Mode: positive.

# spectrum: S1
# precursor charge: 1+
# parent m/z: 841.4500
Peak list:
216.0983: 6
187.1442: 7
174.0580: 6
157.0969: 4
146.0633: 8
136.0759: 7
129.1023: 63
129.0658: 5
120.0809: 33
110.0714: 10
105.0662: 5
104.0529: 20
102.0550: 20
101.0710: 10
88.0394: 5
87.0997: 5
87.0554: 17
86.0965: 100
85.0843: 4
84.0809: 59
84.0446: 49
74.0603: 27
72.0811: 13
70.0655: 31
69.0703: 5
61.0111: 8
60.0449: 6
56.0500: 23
By mass alone: 86.0965 C5H12N+, 84.0809 C5H10N+, 84.0446 C4H6NO+. Elutes at 4.2 min.

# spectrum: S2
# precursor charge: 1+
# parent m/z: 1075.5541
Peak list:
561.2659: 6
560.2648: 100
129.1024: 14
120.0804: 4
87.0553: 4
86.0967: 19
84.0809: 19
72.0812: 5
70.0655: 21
By mass alone: 86.0967 C5H12N+, 84.0809 C5H10N+, 70.0655 C4H8N+. Elutes at 4.2 min.

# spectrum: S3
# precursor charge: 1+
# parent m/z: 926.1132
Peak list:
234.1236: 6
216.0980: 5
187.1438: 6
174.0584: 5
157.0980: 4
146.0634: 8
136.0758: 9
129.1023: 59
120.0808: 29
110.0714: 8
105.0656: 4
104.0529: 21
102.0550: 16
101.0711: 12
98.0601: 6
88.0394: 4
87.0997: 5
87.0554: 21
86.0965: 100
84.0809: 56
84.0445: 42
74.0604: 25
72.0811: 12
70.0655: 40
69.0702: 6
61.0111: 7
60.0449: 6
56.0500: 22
By mass alone: 86.0965 C5H12N+, 84.0809 C5H10N+, 84.0445 C4H6NO+. Elutes at 4.2 min.

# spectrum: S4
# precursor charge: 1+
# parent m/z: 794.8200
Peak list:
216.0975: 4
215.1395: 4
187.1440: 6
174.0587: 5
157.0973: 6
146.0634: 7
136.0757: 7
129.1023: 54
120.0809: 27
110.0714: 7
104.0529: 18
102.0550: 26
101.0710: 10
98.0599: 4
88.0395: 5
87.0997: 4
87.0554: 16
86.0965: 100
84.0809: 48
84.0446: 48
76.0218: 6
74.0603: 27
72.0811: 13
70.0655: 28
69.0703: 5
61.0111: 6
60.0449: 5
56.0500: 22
By mass alone: 86.0965 C5H12N+, 84.0809 C5H10N+, 84.0446 C4H6NO+. Elutes at 4.2 min.

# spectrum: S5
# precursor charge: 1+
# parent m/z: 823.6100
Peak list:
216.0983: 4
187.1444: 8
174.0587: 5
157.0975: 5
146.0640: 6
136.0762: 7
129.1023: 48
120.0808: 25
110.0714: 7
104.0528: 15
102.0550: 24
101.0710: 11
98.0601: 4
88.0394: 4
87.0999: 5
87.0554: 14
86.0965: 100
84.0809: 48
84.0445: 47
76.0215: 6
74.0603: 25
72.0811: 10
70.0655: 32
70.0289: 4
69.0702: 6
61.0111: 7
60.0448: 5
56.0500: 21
By mass alone: 86.0965 C5H12N+, 84.0809 C5H10N+, 84.0445 C4H6NO+. Elutes at 4.2 min.

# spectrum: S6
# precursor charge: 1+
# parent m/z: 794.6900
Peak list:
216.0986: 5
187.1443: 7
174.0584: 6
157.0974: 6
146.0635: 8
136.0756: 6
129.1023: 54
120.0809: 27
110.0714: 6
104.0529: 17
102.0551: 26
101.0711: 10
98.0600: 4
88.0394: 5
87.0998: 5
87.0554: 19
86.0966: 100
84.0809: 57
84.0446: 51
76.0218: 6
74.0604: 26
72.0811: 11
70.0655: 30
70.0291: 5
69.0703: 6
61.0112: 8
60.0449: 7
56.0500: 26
By mass alone: 86.0966 C5H12N+, 84.0809 C5H10N+, 84.0446 C4H6NO+. Elutes at 4.3 min.

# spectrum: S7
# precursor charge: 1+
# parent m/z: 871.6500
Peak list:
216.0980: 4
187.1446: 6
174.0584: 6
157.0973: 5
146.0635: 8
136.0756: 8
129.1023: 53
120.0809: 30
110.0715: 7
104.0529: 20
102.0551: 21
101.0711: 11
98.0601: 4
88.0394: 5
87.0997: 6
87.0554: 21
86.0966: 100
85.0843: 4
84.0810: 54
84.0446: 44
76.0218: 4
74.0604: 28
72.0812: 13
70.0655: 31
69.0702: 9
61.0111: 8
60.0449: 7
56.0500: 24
By mass alone: 86.0966 C5H12N+, 84.0810 C5H10N+, 84.0446 C4H6NO+. Elutes at 4.3 min.

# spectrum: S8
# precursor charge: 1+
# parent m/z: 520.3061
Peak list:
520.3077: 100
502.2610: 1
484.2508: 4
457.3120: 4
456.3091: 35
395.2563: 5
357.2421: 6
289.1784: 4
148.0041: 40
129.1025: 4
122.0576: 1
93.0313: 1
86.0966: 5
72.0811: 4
C27H47NNaO5S+; most likely C27H47NO5S as [M+Na]+. No structure assigned. Elutes at 4.3 min.
Structure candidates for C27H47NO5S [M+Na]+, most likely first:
CC1CCC2(C)C(C1)CC(O)C1C2CCC2(C)C(C(C)CCC(=O)NCCS(=O)(=O)O)CCC12, p=8%
CC(CCC(=O)NCCS(=O)(=O)O)C1CCC2C1(C)CCC1C3(C)CCCCC3CC(O)C12C, p=7%
COC1CCC2(C)C(CCC3C2CCC2(C)C(C(C)CCC(=O)NCCS(=O)(=O)O)CCC32)C1 (in silico), p=7%
CC(CCCC(=O)NCCS(=O)(=O)O)C1CCC2C3CCC4CC(O)CCC4(C)C3CCC12C (in silico), p=4%
CC(CC(C)C1CCC2C3CCC4CC(O)CCC4(C)C3CCC12C)C(=O)NCCS(=O)(=O)O, p=4%
other, p=70%

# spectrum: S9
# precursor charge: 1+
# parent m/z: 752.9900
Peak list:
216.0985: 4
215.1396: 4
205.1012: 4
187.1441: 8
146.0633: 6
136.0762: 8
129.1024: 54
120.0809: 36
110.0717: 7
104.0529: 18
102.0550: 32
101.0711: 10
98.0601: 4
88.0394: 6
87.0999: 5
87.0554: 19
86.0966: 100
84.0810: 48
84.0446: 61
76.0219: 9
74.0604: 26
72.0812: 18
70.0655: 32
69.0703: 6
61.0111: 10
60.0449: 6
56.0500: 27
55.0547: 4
By mass alone: 86.0966 C5H12N+, 84.0810 C5H10N+, 84.0446 C4H6NO+. Elutes at 4.3 min.

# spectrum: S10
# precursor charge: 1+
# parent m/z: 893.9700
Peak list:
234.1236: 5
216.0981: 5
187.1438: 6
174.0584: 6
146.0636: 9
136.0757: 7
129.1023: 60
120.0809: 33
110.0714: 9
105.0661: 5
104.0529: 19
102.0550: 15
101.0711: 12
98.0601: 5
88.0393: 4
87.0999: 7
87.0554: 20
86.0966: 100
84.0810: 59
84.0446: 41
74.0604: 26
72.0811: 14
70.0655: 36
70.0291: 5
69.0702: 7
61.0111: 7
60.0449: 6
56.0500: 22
By mass alone: 86.0966 C5H12N+, 84.0810 C5H10N+, 84.0446 C4H6NO+. Elutes at 4.3 min.

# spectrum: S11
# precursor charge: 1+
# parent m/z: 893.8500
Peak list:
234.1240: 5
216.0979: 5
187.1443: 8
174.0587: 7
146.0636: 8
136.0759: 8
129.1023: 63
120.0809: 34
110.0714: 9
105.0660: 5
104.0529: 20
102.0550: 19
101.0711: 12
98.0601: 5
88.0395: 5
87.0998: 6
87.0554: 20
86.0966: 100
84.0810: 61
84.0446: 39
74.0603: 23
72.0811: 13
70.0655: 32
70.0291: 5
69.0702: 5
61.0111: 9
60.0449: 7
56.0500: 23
By mass alone: 86.0966 C5H12N+, 84.0810 C5H10N+, 84.0446 C4H6NO+. Elutes at 4.3 min.

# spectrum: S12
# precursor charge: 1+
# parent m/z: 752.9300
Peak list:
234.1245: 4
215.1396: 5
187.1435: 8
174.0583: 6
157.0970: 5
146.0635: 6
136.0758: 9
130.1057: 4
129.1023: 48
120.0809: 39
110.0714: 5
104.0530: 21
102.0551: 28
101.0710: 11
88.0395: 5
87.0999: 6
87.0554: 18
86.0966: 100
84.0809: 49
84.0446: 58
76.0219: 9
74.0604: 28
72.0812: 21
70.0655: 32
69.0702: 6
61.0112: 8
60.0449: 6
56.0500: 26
By mass alone: 86.0966 C5H12N+, 84.0809 C5H10N+, 84.0446 C4H6NO+. Elutes at 4.3 min.

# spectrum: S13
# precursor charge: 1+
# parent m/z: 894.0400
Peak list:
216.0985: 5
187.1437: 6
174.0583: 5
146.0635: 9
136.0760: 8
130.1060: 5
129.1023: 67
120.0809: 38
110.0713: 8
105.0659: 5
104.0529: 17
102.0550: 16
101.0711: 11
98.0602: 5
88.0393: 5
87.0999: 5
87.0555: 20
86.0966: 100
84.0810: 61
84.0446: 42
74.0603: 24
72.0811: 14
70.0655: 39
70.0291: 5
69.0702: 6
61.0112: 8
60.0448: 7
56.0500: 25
By mass alone: 86.0966 C5H12N+, 84.0810 C5H10N+, 84.0446 C4H6NO+. Elutes at 4.3 min.

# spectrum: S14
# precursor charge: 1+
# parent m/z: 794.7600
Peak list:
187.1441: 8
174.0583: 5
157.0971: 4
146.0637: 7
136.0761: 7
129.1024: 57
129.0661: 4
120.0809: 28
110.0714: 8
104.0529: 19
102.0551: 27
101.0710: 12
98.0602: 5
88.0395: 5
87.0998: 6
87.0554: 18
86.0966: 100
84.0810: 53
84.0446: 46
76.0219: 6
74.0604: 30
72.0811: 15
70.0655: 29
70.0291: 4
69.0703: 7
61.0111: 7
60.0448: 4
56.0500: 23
By mass alone: 86.0966 C5H12N+, 84.0810 C5H10N+, 84.0446 C4H6NO+. Elutes at 4.3 min.

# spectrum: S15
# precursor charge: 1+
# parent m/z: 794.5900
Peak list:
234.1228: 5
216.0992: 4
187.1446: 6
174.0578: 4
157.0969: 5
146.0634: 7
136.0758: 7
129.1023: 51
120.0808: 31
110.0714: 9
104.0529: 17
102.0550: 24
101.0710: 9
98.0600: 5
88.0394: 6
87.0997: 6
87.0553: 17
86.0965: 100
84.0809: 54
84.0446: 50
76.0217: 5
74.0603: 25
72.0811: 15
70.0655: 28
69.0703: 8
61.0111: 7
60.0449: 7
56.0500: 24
By mass alone: 86.0965 C5H12N+, 84.0809 C5H10N+, 84.0446 C4H6NO+. Elutes at 4.3 min.

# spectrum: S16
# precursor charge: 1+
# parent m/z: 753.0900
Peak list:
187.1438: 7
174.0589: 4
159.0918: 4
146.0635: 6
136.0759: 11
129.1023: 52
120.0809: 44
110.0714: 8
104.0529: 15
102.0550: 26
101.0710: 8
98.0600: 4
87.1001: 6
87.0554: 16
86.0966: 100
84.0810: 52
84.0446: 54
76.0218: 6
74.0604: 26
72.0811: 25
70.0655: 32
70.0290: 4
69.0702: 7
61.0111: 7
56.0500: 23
By mass alone: 86.0966 C5H12N+, 84.0810 C5H10N+, 84.0446 C4H6NO+. Elutes at 4.4 min.

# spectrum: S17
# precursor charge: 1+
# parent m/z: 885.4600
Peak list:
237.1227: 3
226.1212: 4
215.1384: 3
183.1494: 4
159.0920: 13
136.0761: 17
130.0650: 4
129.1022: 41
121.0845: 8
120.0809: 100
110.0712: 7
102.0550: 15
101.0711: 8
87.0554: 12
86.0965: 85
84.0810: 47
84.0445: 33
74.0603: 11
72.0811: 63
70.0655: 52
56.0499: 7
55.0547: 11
By mass alone: 120.0809 C8H10N+, 86.0965 C5H12N+, 72.0811 C4H10N+. Elutes at 4.4 min.

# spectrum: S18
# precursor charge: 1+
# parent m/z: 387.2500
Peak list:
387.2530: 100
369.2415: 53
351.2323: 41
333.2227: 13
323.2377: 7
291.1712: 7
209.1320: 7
C22H36NaO4+; most likely C22H36O4 as [M+Na]+. No structure assigned. A better scan would help confirm this. Elutes at 4.4 min.
Structure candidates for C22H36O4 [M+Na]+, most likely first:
Ciprostene (calcium salt), CCCCCC(O)C=CC1C(O)CC2(C)CC(=CCCCC(=O)O)CC12, p=10%
CCCCCC(O)C=CC1C2CC(C)(CO2)C1CC=CCCCC(=O)O, p=7%
other, p=83%

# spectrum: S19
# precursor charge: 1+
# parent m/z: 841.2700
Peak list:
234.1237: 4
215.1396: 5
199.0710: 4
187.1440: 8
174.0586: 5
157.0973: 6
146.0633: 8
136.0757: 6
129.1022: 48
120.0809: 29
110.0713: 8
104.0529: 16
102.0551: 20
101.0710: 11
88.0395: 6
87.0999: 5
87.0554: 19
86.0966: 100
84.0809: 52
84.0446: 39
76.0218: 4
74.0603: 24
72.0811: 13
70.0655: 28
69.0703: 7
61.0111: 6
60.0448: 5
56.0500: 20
By mass alone: 86.0966 C5H12N+, 84.0809 C5H10N+, 84.0446 C4H6NO+. Elutes at 4.4 min.

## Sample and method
Organism: Mus musculus
Mass spectrometer: Q Exactive
Sample: material: duodenum; extract: methanol-water (1:1); method: reverse phase C18, positive ESI, Q Exactive
Data set: ABX 3D Mouse Plates 1-16
